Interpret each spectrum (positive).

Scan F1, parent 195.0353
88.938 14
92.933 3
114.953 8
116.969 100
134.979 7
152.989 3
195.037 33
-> Reads as inorganic or metal-containing ion. RT = 454 s

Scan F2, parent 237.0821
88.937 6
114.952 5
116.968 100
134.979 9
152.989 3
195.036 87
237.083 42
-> Likely calcium adduct ion: CaC8H21O3S+. RT = 456 s

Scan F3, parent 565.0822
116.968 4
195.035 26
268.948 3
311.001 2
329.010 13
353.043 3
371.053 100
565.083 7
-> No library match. Ranked ion formulas (unconfirmed): C16H27N2O16P2+ 0.33. RT = 457 s

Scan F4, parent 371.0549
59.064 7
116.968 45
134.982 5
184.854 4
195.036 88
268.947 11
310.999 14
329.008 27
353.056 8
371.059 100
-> Reads as metal adduct ion. RT = 459 s

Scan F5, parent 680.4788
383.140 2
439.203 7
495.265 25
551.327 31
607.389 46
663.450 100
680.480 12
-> [M+NH4]+ of C42H63O4P; probably Tris(2,4-di-tert-butylphenyl)phosphate, CC(C)(C)c1ccc(OP(=O)(Oc2ccc(C(C)(C)C)cc2C(C)(C)C)Oc2ccc(C(C)(C)C)cc2C(C)(C)C)c(C(C)(C)C)c1 or a near isomer. RT = 462 s.
Possible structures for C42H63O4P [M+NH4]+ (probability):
- 0.41 Tris(2,4-di-tert-butylphenyl)phosphate, CC(C)(C)c1ccc(OP(=O)(Oc2ccc(C(C)(C)C)cc2C(C)(C)C)Oc2ccc(C(C)(C)C)cc2C(C)(C)C)c(C(C)(C)C)c1
- 0.04 tris(3,5-ditert-butylphenyl) phosphate, CC(C)(C)c1cc(OP(=O)(Oc2cc(C(C)(C)C)cc(C(C)(C)C)c2)Oc2cc(C(C)(C)C)cc(C(C)(C)C)c2)cc(C(C)(C)C)c1
- 0.55 something else

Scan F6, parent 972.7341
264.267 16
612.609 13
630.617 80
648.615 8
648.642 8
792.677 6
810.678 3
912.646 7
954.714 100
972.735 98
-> The ion is C54H102NO13+. RT = 463 s

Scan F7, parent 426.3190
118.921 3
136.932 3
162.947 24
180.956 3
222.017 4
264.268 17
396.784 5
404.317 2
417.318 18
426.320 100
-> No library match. Formula: undetermined. Precursor loses C6H10O5 to 264.268. RT = 466 s

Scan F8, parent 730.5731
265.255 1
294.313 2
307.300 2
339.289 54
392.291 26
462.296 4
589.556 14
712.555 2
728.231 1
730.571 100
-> Tentatively the lipid PE O-36:2 (C41H80NO7P, [M+H]+). RT = 467 s

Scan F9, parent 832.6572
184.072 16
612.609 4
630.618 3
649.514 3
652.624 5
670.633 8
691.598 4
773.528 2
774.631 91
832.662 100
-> Tentatively the lipid HexCer 42:2;O2 (C48H91NO8, [M+Na]+). This ion alone may not settle the call. RT = 468 s

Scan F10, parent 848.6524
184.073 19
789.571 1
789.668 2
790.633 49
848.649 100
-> Best ion formula, uncertain: C50H91NO7P+. This scan alone may not settle the call. RT = 468 s

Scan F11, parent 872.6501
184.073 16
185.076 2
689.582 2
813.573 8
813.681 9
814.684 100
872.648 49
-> Best ion formula, uncertain: C50H92NNaO7P+. Some main peaks are unassigned, so the spectrum may be mixed. RT = 472 s

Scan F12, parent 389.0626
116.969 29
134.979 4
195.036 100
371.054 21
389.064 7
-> The ion at 195.036 would be the monomer if this is a proton-bound dimer. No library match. Formula: undetermined. Precursor loses H2O to 371.054. RT = 474 s

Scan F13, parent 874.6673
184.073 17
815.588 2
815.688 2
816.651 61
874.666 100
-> Best ion formula, uncertain: C52H93NO7P+. RT = 476 s

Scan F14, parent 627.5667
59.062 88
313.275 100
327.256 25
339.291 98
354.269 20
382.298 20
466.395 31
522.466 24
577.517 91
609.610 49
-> Best ion formula, uncertain: C37H75N2O5+. This ion alone may not settle the call. RT = 481 s

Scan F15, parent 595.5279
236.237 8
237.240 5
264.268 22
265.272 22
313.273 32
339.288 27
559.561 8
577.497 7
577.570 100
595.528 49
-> Best ion formula, uncertain: C37H71O5+. Some main peaks are unassigned, so the spectrum may be mixed. RT = 482 s

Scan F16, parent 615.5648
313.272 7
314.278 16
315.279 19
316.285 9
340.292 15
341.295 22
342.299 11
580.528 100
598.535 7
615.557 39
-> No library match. Ranked ion formulas (unconfirmed): C36H75N2O5+ 0.82. Precursor loses H2O + NH3 to 580.528. RT = 485 s

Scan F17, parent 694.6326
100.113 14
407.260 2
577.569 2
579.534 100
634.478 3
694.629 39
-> Best ion formula, uncertain: C43H84NO5+. RT = 486 s

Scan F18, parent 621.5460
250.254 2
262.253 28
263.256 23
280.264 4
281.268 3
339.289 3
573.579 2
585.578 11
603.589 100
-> Best ion formula, uncertain: C39H73O5+. Some main peaks are unassigned, so the spectrum may be mixed. RT = 490 s

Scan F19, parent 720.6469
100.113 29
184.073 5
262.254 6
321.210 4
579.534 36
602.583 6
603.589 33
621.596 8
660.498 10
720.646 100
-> Best ion formula, uncertain: C45H86NO5+. RT = 491 s.
Possible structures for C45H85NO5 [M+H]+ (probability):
- 0.25 CCCCCCCCC=CCCCCCCCC(=O)OCC(COCCN(CC)CC)OC(=O)CCCCCCCC=CCCCCCCCC
- 0.75 something else

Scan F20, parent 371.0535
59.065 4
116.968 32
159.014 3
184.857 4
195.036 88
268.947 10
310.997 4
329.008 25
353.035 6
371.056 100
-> Reads as metal adduct ion. RT = 495 s

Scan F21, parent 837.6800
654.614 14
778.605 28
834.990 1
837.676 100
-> Likely the lipid SM 42:1;O2 (C47H95N2O6P, [M+Na]+). RT = 498 s

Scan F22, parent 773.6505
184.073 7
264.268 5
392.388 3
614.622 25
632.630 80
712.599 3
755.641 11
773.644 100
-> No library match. Formula: undetermined. Precursor loses H2O to 755.641, C2H8NO4P to 632.630. RT = 502 s

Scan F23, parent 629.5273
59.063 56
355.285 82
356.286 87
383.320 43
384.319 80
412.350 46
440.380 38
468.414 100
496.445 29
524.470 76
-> Best ion formula, uncertain: C39H74KO3+. This ion alone may not settle the call. RT = 503 s

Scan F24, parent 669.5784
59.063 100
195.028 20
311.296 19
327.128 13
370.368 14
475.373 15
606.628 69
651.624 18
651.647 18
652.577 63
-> Best ion formula, uncertain: C39H77N2O6+. This ion alone may not settle the call. RT = 508 s

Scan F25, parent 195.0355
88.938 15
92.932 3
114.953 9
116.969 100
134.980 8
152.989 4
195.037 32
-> Reads as inorganic or metal-containing ion. RT = 510 s

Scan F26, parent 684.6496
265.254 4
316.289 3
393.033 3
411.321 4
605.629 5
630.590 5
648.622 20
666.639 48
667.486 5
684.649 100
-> C42H86NO5+; most likely C42H85NO5 as [M+H]+. No structure assigned. This scan alone may not settle the call. RT = 511 s

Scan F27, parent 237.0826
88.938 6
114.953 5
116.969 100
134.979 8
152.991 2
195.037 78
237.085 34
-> Likely calcium adduct ion: CaC8H21O3S+. RT = 512 s

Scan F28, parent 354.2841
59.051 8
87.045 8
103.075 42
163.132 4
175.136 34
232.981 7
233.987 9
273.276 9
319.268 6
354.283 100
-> Best ion formula, uncertain: C17H40NO6+. This scan alone may not settle the call. RT = 513 s

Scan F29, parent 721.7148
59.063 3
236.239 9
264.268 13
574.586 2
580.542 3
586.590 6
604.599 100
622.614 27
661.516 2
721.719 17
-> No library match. Ranked ion formulas (unconfirmed): C46H93N2O3+ 0.31. RT = 514 s

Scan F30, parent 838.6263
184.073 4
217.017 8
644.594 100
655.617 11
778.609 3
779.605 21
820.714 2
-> Likely the lipid PC 38:1 (C46H90NO8P, [M+Na]+). This ion alone may not settle the call. RT = 514 s

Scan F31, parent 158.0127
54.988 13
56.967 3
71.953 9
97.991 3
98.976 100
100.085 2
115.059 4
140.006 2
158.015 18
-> Reads as inorganic or metal-containing ion. RT = 520 s

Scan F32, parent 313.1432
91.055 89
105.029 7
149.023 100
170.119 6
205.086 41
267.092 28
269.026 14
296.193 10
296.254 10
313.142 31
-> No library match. Formula: undetermined. By mass alone: 91.055 C7H7+. Commonly read as 91.055 (benzyl or tropylium), though other structures fit. RT = 521 s

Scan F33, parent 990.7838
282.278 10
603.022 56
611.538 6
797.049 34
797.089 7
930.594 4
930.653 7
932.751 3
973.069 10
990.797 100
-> Best ion formula, uncertain: C59H109NO8P+. This ion alone may not settle the call. RT = 522 s

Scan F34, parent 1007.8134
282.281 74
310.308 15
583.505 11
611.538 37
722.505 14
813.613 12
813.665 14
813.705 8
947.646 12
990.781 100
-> Best ion formula, uncertain: C59H112N2O8P+. RT = 522 s

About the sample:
Sample origin: Homo sapiens
Sample metadata: method: positive mode QTOF; material: fasted plasma; clinical group: bipolar disorder (type I)
Dataset: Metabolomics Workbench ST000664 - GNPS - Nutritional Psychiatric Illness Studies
